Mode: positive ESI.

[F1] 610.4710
(165.090) 221 = C10H13O2+, (431.389) 999 = C29H51O2+, (550.303) 35, (561.458) 35, (592.411) 36, (593.436) 125, (593.465) 27, (593.501) 45, (610.468) 683 = C35H64NO7+ (precursor)
Call: Tentatively Cc1c(C)c2c(c(C)c1OC1OC(CO)C(O)C(O)C1O)CCC(C)(CCCC(C)CCCC(C)CCCC(C)C)O2 or a related isomer (C35H60O7, [M+NH4]+). Likely class: Prenol lipids. tR 5.0 min.
Chance of each structure for C35H60O7 [M+NH4]+: 68% Cc1c(C)c2c(c(C)c1OC1OC(CO)C(O)C(O)C1O)CCC(C)(CCCC(C)CCCC(C)CCCC(C)C)O2 | 5% Cc1c(C)c2c(c(C)c1OC1OC(C(O)CO)C(O)C1O)CCC(C)(CCCC(C)CCCC(C)CCCC(C)C)O2 | 27% none of these

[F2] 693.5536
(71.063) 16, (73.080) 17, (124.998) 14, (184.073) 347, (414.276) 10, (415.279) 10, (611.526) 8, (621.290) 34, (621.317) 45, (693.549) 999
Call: Tentative formulas, best first: C37H78N2O7P+ (63% of fragment height). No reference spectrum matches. tR 4.7 min.

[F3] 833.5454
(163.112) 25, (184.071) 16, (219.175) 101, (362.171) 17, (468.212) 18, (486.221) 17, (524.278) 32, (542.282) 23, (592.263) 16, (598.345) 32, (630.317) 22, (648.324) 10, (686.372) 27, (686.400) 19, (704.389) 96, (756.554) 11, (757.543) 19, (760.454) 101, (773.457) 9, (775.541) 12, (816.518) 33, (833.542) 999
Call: Losses from the precursor: NH3 to 816.518. By mass alone: 163.112 C11H15O+. No confident formula. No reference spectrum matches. tR 4.4 min.

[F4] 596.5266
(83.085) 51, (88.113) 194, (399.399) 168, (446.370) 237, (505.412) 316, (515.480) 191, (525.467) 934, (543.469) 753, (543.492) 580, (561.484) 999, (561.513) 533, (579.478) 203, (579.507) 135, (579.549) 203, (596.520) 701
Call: By mass alone: 88.113 C5H14N+, 83.085 C6H11+. No confident formula. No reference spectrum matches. tR 5.0 min.

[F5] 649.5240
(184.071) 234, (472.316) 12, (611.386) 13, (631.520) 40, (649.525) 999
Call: Composition C35H74N2O6P+; not identified further. A better scan would help confirm this. tR 4.7 min.

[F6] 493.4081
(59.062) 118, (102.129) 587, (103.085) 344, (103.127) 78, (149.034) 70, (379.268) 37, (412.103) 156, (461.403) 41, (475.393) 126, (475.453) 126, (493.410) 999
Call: Tentative composition C30H54NO4+. The selected precursor is its M+1 isotope peak. tR 5.0 min.

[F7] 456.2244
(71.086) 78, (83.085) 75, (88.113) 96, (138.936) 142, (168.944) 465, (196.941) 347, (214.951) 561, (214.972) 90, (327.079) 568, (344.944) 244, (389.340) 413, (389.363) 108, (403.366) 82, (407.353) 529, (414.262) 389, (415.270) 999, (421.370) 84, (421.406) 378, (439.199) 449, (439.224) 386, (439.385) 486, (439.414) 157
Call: Losses from the precursor: NH3 to 439.199. By mass alone: 83.085 C6H11+, 71.086 C5H11+. No confident formula. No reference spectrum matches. tR 4.3 min.

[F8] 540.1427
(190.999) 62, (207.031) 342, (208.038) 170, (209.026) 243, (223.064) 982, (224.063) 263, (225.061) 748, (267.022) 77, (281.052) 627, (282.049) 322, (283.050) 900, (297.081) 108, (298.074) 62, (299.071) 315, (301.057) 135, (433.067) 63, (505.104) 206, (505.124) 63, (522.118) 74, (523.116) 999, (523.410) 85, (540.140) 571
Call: Losses from the precursor: NH3 to 523.116, H2O + NH3 to 505.104. No confident formula. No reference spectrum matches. tR 4.4 min.

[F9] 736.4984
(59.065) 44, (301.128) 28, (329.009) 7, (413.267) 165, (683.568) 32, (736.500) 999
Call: Tentative formulas, best first: C41H70NO10+ (63% of fragment height). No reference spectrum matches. tR 4.4 min.

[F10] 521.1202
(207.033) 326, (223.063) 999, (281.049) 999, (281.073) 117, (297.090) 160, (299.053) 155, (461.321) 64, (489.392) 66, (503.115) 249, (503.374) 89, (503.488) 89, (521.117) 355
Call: Likely siloxane background ion. tR 4.4 min.

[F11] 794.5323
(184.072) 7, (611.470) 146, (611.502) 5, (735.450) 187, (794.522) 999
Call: Tentative composition C42H78NNaO9P+. tR 4.4 min.

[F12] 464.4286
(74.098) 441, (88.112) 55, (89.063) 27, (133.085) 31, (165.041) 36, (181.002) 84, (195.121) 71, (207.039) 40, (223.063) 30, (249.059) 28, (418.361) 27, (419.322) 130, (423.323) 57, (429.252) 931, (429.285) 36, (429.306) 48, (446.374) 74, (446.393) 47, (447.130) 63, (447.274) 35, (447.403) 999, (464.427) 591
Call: Tentative composition C26H58NO5+. A better scan would help confirm this. tR 4.6 min.

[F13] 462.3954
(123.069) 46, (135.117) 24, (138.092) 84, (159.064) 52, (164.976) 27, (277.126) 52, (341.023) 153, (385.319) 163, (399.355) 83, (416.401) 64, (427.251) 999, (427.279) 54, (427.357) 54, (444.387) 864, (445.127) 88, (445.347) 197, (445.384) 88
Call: Losses from the precursor: H2O to 444.387. By mass alone: 138.092 C8H12NO+. No confident formula. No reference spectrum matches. tR 4.7 min.

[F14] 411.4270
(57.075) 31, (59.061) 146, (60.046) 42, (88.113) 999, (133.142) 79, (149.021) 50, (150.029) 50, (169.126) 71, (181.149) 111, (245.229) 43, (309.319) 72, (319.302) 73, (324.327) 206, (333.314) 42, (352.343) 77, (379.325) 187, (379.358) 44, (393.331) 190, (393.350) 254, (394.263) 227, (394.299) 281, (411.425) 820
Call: By mass alone: 88.113 C5H14N+, 59.061 C2H7N2+. No confident formula. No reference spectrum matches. tR 4.4 min.

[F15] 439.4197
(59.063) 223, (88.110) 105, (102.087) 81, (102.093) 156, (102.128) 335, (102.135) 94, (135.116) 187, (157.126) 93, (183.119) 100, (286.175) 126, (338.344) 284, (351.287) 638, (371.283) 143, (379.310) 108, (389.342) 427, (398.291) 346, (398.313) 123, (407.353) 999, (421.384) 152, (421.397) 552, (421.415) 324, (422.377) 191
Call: By mass alone: 102.128 C6H16N+. No confident formula. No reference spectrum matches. tR 4.5 min.

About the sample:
Sample metadata: run type: pooled QC; method: positive mode QTOF lipidomics
Data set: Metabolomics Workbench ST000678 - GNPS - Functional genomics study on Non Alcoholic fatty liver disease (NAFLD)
